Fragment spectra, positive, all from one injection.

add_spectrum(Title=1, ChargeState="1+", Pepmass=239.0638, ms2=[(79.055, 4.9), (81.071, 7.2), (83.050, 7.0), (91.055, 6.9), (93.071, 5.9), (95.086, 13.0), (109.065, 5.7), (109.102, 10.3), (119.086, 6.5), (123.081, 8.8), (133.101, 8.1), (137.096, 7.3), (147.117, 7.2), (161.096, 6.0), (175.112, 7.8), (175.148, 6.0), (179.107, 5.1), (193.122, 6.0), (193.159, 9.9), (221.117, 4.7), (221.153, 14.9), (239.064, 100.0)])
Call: The ion is C8H12N2NaO5+. This ion alone may not settle the call. Elutes at 0.4 min.

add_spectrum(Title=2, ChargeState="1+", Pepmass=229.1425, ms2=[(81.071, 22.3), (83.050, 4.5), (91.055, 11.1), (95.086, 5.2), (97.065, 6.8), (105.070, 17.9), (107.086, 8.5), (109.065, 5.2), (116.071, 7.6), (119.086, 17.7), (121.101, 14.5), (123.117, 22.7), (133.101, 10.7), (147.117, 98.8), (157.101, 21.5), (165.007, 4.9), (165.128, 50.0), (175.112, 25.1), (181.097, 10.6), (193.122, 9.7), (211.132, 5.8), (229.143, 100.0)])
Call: Precursor loses CH2O2 + H2O to 165.128. Probably FA 12:2;O2, C12H20O4, as [M+H]+. Elutes at 0.4 min.

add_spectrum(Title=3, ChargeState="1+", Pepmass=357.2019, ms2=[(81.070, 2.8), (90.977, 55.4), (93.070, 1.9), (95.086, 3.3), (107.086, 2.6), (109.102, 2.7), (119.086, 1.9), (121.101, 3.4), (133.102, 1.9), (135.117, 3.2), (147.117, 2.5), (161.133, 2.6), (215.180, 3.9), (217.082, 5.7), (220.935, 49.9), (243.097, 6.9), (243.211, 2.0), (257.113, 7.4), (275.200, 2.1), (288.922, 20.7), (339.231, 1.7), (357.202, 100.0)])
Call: Fragments with one fitting formula: 135.117 C10H15+, 121.101 C9H13+, 95.086 C7H11+. Elutes at 8.4 min.

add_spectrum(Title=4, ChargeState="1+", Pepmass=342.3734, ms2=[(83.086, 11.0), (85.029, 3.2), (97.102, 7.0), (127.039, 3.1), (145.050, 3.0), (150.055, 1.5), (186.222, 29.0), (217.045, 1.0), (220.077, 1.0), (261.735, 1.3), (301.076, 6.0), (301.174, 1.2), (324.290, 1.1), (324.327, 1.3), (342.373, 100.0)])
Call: Fragments with one fitting formula: 97.102 C7H13+, 83.086 C6H11+. Ranked ion formulas (unconfirmed): C22H48NO+ (score 0.77, explains 42%). The first would be C22H47NO as [M+H]+. Elutes at 9.0 min.

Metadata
Source: Mus musculus
Acquired on: Q Exactive
Preparation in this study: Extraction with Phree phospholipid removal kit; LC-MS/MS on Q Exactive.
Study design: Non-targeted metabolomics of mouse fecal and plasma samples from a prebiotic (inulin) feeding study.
Extract: Phree phospholipid removal kit
Treatment: inulin prebiotic
Material: plasma
Study: Plasma and Fecal Samples
